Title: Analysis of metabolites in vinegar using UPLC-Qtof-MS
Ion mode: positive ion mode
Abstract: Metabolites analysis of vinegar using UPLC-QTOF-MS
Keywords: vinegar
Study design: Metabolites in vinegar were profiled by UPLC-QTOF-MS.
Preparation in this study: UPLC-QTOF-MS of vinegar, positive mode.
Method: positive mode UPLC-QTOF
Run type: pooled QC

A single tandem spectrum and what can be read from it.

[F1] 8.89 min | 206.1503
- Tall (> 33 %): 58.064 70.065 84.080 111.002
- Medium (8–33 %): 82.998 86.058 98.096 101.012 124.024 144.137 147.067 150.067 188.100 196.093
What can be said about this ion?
Small ions: 98.096 C6H12N+, 86.058 C4H8NO+, 84.080 C5H10N+, 70.065 C4H8N+, 58.064 C3H8N+. Possible markers: 84.080 (lysine or pipecolate immonium), 70.065 (proline immonium). No formula scored well. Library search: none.
